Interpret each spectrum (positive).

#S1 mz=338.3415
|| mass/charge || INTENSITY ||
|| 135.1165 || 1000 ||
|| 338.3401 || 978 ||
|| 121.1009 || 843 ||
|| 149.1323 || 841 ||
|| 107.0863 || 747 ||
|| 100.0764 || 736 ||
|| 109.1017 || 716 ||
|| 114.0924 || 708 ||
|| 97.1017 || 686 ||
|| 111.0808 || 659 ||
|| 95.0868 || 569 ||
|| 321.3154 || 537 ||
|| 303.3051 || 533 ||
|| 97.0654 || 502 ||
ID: Tentatively the lipid FA 22:1 amide (C22H43NO, [M+H]+). Estimated probability 0.50. Observed at 494 s.
Peaks: 97.0654 C6H9O+; 97.1017 C7H13+; 100.0764 C5H10NO+; 107.0863 C8H11+; 109.1017 C8H13+; 111.0808 C7H11O+; 121.1009 C9H13+; 135.1165 C10H15+; 149.1323 C11H17+; 303.3051 C22H39+ (H2O + NH3 lost); 321.3154 C22H41O+ (NH3 lost); 338.3401 C22H44NO+ (precursor)

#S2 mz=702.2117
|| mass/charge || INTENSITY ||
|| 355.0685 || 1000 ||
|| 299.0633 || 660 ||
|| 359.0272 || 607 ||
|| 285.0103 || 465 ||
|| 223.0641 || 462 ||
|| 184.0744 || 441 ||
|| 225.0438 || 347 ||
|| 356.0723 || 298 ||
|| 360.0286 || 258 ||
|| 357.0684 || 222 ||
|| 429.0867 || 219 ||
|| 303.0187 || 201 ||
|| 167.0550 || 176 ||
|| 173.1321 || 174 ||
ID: Likely siloxane background ion. Estimated probability 0.95. Observed at 510 s.

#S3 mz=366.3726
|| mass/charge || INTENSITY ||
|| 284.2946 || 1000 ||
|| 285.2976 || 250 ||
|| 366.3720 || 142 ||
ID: [M+H]+ of C24H47NO; a weak lead is N-cyclohexyloctadecanamide, CCCCCCCCCCCCCCCCCC(=O)NC1CCCCC1 or something close to it. Estimated probability 0.66. Observed at 512 s.
Possible structures for C24H47NO [M+H]+ (probability): N-cyclohexyloctadecanamide, CCCCCCCCCCCCCCCCCC(=O)NC1CCCCC1 0.66; something else 0.34
Peaks: 284.2946 C18H38NO+ (C6H10 lost); 366.3720 C24H48NO+ (precursor)

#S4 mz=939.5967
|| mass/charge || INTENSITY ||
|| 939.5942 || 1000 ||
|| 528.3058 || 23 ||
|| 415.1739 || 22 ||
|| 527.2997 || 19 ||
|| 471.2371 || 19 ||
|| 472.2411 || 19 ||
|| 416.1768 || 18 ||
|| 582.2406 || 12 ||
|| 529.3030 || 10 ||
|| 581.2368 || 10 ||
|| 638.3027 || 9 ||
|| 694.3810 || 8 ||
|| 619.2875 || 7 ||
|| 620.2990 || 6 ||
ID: Ion formula probably C56H84NaO10+. Estimated probability 0.57. Observed at 513 s.
Possible structures for C56H84O10 [M+Na]+ (probability): CC(C)(C)c1cc(CCC(=O)OCC(CO)(COC(=O)CCc2cc(C(C)(C)C)c(O)c(C(C)(C)C)c2)COC(=O)CCc2cc(C(C)(C)C)c(O)c(C(C)(C)C)c2)cc(C(C)(C)C)c1O 0.38; something else 0.62
Peaks: 415.1739 C23H27O7+; 416.1768 C30H24O2+•; 471.2371 C27H35O7+; 472.2411 C25H37NaO7+•; 527.2997 C31H43O7+; 620.2990 C36H44O9+•; 694.3810 C42H55NaO7+•; 939.5942 C56H84NaO10+ (precursor)

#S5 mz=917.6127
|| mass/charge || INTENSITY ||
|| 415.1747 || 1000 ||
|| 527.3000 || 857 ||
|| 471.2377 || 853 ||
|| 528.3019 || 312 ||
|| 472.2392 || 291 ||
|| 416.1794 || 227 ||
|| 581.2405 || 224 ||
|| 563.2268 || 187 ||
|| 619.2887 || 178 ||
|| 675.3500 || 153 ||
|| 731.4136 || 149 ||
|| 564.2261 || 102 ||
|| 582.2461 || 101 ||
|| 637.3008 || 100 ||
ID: Tentatively CC(C)(C)c1cc(CCC(=O)OCC(CO)(COC(=O)CCc2cc(C(C)(C)C)c(O)c(C(C)(C)C)c2)COC(=O)CCc2cc(C(C)(C)C)c(O)c(C(C)(C)C)c2)cc(C(C)(C)C)c1O (C56H84O10, [M+H]+). This scan alone may not settle the call. Estimated probability 0.68. Observed at 515 s.
Possible structures for C56H84O10 [M+H]+ (probability): CC(C)(C)c1cc(CCC(=O)OCC(CO)(COC(=O)CCc2cc(C(C)(C)C)c(O)c(C(C)(C)C)c2)COC(=O)CCc2cc(C(C)(C)C)c(O)c(C(C)(C)C)c2)cc(C(C)(C)C)c1O 0.68; something else 0.32
Peaks: 415.1747 C23H27O7+; 471.2377 C27H35O7+; 527.3000 C31H43O7+; 563.2268 C32H35O9+; 619.2887 C36H43O9+; 637.3008 C36H45O10+; 675.3500 C40H51O9+; 731.4136 C44H59O9+

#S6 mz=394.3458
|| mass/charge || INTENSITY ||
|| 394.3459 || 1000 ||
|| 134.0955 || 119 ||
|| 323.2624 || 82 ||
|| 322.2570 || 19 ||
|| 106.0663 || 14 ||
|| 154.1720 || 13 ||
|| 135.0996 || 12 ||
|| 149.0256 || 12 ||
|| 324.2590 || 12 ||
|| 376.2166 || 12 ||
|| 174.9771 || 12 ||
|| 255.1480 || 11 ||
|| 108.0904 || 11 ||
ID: Ion formula probably C28H44N+. Likely class: Benzene and substituted derivatives. This scan alone may not settle the call. Estimated probability 0.89. Observed at 521 s.
Possible structures for C28H43N [M+H]+ (probability): DODPA, CC(C)(C)CC(C)(C)c1ccc(Nc2ccc(C(C)(C)CC(C)(C)C)cc2)cc1 0.38; CCCCCC(C)(C)c1ccc(Nc2ccc(C(C)(C)CCCCC)cc2)cc1 0.13; CCC(C)(C)C(C)(C)c1ccc(Nc2ccc(C(C)(C)C(C)(C)CC)cc2)cc1 0.06; CC(C)CCC(C)(C)c1ccc(Nc2ccc(C(C)(C)CC(C)(C)C)cc2)cc1 0.03; something else 0.40
Peaks: 134.0955 C9H12N+; 394.3459 C28H44N+ (precursor)

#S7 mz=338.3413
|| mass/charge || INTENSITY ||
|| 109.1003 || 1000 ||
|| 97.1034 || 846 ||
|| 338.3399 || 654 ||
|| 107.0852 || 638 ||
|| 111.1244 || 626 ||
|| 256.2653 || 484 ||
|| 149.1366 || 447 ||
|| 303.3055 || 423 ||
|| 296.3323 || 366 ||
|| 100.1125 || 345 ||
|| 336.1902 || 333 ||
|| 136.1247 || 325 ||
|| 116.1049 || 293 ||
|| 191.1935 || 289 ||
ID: Likely formula C22H43NO ([M+H]+, ion C22H44NO+). Observed at 526 s.

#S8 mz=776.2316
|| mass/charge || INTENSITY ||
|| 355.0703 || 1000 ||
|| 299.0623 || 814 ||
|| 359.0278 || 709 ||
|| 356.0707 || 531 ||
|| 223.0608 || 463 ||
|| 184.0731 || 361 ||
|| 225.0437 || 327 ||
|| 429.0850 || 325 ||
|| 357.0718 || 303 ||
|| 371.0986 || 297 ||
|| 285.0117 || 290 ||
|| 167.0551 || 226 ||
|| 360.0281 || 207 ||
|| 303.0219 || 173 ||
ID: Likely siloxane background ion. Estimated probability 0.95. Observed at 532 s.

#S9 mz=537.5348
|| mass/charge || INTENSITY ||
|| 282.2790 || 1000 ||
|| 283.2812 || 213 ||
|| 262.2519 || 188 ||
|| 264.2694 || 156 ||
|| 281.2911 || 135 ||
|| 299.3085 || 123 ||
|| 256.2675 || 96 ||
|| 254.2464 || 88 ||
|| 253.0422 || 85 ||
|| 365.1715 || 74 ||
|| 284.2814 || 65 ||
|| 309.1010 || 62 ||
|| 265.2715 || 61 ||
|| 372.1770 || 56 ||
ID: Likely formula C34H68N2O2 ([M+H]+, ion C34H69N2O2+). Estimated probability 0.71. Observed at 536 s.
Possible structures for C34H68N2O2 [M+H]+ (probability): N-[2-(hexadecanoylamino)ethyl]hexadecanamide, CCCCCCCCCCCCCCCC(=O)NCCNC(=O)CCCCCCCCCCCCCCC 0.34; 2-hexyl-N-[2-(2-hexyldecanoylamino)ethyl]decanamide, CCCCCCCCC(CCCCCC)C(=O)NCCNC(=O)C(CCCCCC)CCCCCCCC 0.05; something else 0.61
Peaks: 262.2519 C18H32N+; 282.2790 C18H36NO+

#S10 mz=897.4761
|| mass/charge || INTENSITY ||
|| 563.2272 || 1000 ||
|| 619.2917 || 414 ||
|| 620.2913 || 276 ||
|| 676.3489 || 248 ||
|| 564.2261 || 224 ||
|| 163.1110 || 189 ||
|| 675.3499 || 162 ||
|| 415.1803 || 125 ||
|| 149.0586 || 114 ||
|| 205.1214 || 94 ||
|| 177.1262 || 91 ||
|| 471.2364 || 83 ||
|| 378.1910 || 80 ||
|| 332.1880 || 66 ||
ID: Ion formula probably C53H69O12+. Estimated probability 0.57. Observed at 537 s.
Possible structures for C53H68O12 [M+H]+ (probability): CC(C)(C)c1cc(CCC(=O)OCC(COC(=O)CCc2ccc(O)cc2)(COC(=O)CCc2ccc(O)cc2)COC(=O)CCc2cc(C(C)(C)C)c(O)c(C(C)(C)C)c2)ccc1O (in silico) 0.14; something else 0.86
Peaks: 149.0586 C9H9O2+; 163.1110 C11H15O+; 205.1214 C13H17O2+; 415.1803 C16H31O12+; 471.2364 C27H35O7+; 563.2272 C32H35O9+; 619.2917 C36H43O9+; 675.3499 C40H51O9+

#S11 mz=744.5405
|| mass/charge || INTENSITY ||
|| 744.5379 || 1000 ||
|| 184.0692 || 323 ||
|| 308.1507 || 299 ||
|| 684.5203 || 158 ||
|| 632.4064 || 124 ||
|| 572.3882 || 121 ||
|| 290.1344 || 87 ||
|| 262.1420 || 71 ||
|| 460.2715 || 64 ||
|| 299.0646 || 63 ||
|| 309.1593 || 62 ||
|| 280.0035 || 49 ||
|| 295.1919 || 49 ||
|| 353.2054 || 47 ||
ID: Ion formula probably C44H74NO8+. This scan alone may not settle the call. Observed at 544 s.

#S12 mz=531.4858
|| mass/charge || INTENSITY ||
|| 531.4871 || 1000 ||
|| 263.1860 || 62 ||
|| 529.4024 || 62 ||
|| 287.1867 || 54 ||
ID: Composition C32H64N2NaO2+; not identified further. This ion alone may not settle the call. Observed at 552 s.

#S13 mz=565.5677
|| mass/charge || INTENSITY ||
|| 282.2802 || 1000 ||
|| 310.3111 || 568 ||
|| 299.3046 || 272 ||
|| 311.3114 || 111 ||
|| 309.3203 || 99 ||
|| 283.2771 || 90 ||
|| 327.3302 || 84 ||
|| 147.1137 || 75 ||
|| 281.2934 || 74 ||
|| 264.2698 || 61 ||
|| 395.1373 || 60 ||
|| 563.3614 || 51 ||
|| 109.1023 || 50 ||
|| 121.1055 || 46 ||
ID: Ion formula probably C36H73N2O2+. This scan alone may not settle the call. Observed at 552 s.

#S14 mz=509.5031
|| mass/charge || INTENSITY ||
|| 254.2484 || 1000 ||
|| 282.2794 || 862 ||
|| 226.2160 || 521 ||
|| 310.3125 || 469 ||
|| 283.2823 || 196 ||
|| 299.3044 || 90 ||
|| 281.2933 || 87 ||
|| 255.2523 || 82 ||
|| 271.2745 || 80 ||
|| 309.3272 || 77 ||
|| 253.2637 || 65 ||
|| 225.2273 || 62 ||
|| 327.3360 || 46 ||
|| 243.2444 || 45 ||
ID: [M+H]+ of C32H64N2O2; a weak lead is N-[2-(tetradecanoylamino)ethyl]hexadecanamide, CCCCCCCCCCCCCCCC(=O)NCCNC(=O)CCCCCCCCCCCCC or something close to it. Likely class: Fatty Acyls. Estimated probability 0.50. Observed at 553 s.
Possible structures for C32H64N2O2 [M+H]+ (probability): N-[2-(tetradecanoylamino)ethyl]hexadecanamide, CCCCCCCCCCCCCCCC(=O)NCCNC(=O)CCCCCCCCCCCCC 0.50; something else 0.50
Peaks: 226.2160 C14H28NO+; 253.2637 C16H33N2+; 254.2484 C16H32NO+; 271.2745 C16H35N2O+; 282.2794 C18H36NO+; 299.3044 C18H39N2O+; 309.3272 C20H41N2+; 327.3360 C20H43N2O+

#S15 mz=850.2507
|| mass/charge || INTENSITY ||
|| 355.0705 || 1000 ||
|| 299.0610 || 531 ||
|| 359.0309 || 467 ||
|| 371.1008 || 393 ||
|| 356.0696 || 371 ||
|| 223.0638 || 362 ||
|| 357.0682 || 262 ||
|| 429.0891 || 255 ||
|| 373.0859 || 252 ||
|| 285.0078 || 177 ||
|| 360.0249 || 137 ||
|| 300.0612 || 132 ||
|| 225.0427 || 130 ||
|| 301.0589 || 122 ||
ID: Likely siloxane background ion. Estimated probability 0.95. Observed at 553 s.

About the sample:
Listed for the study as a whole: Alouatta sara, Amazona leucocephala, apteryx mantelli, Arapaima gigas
Acquired on: maXis
Sample metadata: method: Kinetex Polar C18, qTOF maXis, positive mode; extract: methanol, 6x diluted
Study: FB-IIN-GNPS Bile acids animal extracts 88 pos
